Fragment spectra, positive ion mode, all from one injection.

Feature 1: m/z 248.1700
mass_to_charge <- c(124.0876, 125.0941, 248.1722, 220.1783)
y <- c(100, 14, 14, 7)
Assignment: Ion C12H19N6+, likely [M+H]+ of C12H18N6; structure open. What was isolated is the M+1 isotope of that ion. Retention time: 482 s.

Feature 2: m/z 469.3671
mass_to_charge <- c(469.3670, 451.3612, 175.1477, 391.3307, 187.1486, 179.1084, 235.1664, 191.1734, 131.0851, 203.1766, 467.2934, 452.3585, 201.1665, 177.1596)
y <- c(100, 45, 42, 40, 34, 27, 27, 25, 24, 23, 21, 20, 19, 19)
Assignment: The ion is C31H49O3+. Some main peaks are unassigned, so the spectrum may be mixed. Retention time: 484 s.

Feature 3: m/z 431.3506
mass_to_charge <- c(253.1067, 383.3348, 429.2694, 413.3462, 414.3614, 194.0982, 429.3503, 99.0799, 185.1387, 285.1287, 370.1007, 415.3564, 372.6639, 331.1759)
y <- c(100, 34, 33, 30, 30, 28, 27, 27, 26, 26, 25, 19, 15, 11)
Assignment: Best ion formula, uncertain: C28H47O3+. This scan alone may not settle the call. Some main peaks are unassigned, so the spectrum may be mixed. Retention time: 484 s.

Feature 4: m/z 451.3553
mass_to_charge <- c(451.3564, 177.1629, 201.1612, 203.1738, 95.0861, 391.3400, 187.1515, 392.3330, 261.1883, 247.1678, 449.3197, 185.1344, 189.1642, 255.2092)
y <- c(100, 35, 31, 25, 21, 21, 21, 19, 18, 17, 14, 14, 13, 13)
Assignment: Best ion formula, uncertain: C31H47O2+. Some main peaks are unassigned, so the spectrum may be mixed. Retention time: 484 s.

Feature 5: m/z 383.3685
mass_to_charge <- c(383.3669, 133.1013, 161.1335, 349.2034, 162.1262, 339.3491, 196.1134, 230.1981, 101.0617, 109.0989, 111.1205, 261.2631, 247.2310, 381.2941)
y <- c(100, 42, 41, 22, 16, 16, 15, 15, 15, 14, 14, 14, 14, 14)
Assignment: Best ion formula, uncertain: C28H47+. This scan alone may not settle the call. Retention time: 485 s.

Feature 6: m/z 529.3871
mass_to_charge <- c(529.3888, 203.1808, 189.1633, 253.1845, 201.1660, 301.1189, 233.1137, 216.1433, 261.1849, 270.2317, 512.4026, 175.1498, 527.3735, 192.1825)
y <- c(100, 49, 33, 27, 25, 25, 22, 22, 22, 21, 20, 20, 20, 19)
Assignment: The ion is C33H53O5+. This scan alone may not settle the call. Retention time: 485 s.

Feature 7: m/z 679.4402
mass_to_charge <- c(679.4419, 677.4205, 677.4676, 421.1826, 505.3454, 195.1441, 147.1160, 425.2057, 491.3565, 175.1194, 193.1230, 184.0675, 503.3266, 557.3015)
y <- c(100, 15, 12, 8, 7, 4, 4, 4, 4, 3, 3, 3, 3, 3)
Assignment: The ion is C36H64NaO10+. This ion alone may not settle the call. Retention time: 486 s.

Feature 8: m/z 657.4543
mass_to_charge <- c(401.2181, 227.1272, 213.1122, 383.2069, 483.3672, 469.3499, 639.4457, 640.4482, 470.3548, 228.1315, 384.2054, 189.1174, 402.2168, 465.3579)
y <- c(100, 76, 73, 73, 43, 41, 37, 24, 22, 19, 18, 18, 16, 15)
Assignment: Best ion formula, uncertain: C36H65O10+. Retention time: 487 s.
Peak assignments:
- m/z 639.4457 C36H63O9+ (H2O lost)
- m/z 483.3672 C28H51O6+ (C8H14O4 lost)
- m/z 469.3499 C27H49O6+ (C9H16O4 lost)
- m/z 465.3579 C28H49O5+ (C8H16O5 lost)
- m/z 401.2181 C20H33O8+
- m/z 383.2069 C20H31O7+
- m/z 227.1272 C12H19O4+
- m/z 213.1122 C11H17O4+

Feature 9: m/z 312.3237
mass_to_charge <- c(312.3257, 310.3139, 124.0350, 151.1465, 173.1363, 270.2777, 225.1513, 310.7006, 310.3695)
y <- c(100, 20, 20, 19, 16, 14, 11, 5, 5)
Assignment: Best ion formula, uncertain: C20H42NO+. This scan alone may not settle the call. Retention time: 488 s.

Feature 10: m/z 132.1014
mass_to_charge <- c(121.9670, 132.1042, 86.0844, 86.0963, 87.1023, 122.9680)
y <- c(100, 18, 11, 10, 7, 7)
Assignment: The ion is C6H14NO2+. Some main peaks are unassigned, so the spectrum may be mixed. Retention time: 489 s.

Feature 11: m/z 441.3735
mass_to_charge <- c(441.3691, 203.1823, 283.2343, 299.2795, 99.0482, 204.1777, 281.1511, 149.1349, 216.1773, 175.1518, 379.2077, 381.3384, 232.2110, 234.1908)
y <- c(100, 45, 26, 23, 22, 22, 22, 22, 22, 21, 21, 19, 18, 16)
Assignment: Best ion formula, uncertain: C30H49O2+. This scan alone may not settle the call. Some main peaks are unassigned, so the spectrum may be mixed. Retention time: 491 s.

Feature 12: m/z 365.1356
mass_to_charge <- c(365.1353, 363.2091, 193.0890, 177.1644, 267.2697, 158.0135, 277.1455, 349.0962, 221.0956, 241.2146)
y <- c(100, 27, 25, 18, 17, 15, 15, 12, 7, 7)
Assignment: Best ion formula, uncertain: C20H22NaO5+. This scan alone may not settle the call. Retention time: 492 s.

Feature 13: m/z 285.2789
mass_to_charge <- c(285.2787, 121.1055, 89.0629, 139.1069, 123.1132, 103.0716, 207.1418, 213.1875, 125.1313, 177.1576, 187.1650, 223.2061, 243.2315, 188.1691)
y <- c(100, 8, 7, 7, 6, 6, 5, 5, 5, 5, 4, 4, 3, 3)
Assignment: Best ion formula, uncertain: C18H37O2+. Retention time: 493 s.

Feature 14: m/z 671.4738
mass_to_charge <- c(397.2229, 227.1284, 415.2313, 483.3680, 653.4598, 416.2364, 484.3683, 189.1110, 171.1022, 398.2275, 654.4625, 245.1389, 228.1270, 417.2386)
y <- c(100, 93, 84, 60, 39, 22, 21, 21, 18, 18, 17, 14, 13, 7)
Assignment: Best ion formula, uncertain: C37H67O10+. Retention time: 495 s.
Peak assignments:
- m/z 653.4598 C37H65O9+ (H2O lost)
- m/z 483.3680 C28H51O6+ (C9H16O4 lost)
- m/z 415.2313 C21H35O8+
- m/z 397.2229 C21H33O7+
- m/z 245.1389 C12H21O5+
- m/z 227.1284 C12H19O4+
- m/z 189.1110 C9H17O4+
- m/z 171.1022 C9H15O3+

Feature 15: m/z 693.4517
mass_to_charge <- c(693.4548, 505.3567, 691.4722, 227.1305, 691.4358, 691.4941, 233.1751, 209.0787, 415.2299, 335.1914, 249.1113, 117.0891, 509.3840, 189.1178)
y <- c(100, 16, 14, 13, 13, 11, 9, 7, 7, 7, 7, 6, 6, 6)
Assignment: The ion is C37H66NaO10+. This scan alone may not settle the call. Retention time: 496 s.

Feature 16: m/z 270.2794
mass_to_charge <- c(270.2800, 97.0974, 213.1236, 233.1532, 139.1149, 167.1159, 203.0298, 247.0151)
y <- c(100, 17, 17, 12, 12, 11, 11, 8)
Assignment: The ion is C17H36NO+. This scan alone may not settle the call. Retention time: 497 s.

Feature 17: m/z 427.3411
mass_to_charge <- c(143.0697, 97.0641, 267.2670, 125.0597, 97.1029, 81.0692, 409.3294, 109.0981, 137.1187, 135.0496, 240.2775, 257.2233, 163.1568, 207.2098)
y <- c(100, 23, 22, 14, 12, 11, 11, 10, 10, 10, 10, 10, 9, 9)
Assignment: Best ion formula, uncertain: C25H47O5+. Retention time: 498 s.
Peak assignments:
- m/z 409.3294 C25H45O4+ (H2O lost)
- m/z 267.2670 C18H35O+ (C7H12O4 lost)
- m/z 207.2098 C15H27+
- m/z 143.0697 C7H11O3+
- m/z 125.0597 C7H9O2+
- m/z 97.0641 C6H9O+
- m/z 81.0692 C6H9+

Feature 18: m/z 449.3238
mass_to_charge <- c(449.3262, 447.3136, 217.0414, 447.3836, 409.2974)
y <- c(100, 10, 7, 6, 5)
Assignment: Best ion formula, uncertain: C25H46NaO5+. This ion alone may not settle the call. Retention time: 498 s.

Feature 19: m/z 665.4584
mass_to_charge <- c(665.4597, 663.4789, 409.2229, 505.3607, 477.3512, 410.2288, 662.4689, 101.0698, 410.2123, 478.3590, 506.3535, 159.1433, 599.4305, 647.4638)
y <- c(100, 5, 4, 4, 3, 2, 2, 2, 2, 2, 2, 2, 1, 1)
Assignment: The ion is C36H66NaO9+. This ion alone may not settle the call. Retention time: 500 s.

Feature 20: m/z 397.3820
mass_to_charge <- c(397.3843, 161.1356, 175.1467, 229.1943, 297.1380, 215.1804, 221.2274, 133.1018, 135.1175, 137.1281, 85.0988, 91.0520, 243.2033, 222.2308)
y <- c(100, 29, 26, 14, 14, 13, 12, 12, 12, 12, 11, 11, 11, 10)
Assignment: Best ion formula, uncertain: C29H49+. This scan alone may not settle the call. Retention time: 501 s.

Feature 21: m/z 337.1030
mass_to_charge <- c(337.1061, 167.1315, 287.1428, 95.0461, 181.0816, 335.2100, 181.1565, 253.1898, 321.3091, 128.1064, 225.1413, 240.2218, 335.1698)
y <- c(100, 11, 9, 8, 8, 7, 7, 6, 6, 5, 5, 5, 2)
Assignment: Best ion formula, uncertain: C18H18NaO5+. This scan alone may not settle the call. Retention time: 503 s.

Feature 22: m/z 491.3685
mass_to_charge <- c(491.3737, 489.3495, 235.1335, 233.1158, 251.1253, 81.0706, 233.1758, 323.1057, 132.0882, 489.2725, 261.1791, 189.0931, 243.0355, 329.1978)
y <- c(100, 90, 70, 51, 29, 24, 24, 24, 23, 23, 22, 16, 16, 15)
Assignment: Best ion formula, uncertain: C30H51O5+. This scan alone may not settle the call. Retention time: 503 s.

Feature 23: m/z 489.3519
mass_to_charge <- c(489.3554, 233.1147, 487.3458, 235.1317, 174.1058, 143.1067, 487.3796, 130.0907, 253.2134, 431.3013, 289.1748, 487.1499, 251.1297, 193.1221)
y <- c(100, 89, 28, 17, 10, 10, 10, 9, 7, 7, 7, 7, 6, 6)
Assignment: Best ion formula, uncertain: C30H49O5+. This scan alone may not settle the call. Retention time: 504 s.

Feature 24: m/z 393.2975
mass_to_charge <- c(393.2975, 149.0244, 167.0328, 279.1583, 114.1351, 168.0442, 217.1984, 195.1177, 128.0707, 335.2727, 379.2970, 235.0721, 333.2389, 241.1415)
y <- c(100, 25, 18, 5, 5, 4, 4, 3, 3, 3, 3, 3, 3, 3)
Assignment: The ion is C24H41O4+. This scan alone may not settle the call. Retention time: 505 s.

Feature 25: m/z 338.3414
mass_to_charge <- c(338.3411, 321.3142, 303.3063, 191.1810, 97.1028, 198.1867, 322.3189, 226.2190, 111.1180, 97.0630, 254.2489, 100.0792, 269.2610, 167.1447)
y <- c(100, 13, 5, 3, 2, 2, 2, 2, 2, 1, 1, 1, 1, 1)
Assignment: Likely the lipid FA 22:1 amide (C22H43NO, [M+H]+). Retention time: 507 s.
Peak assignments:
- m/z 338.3411 C22H44NO+ precursor
- m/z 321.3142 C22H41O+ (NH3 lost)
- m/z 303.3063 C22H39+ (H2O + NH3 lost)
- m/z 254.2489 C16H32NO+ (C6H12 lost)

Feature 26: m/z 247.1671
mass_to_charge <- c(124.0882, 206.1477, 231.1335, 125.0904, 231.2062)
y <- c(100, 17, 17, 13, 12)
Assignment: The ion is C12H19N6+. This scan alone may not settle the call. Retention time: 507 s.

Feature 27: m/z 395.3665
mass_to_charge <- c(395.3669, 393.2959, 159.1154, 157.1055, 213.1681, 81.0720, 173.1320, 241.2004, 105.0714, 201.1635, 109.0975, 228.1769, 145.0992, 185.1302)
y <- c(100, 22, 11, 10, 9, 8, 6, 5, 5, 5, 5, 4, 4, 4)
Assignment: Best ion formula, uncertain: C29H47+. This scan alone may not settle the call. Retention time: 508 s.

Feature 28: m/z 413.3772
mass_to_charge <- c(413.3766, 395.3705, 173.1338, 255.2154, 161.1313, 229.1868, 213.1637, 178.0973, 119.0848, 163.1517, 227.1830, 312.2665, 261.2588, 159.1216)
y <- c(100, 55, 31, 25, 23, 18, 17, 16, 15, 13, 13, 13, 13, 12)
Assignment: The ion is C29H49O+. Retention time: 510 s.

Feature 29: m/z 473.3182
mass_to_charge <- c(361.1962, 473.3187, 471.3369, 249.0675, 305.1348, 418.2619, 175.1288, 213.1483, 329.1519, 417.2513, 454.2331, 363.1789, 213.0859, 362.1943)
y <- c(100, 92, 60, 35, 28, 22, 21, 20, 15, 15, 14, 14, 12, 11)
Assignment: The ion is C29H46O3P+. This scan alone may not settle the call. Retention time: 510 s.

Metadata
Mass spectrometer: maXis
Sample: run type: blank
Study: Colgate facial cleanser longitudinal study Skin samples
Keywords: Facial cleanser, skin, temporal
Repository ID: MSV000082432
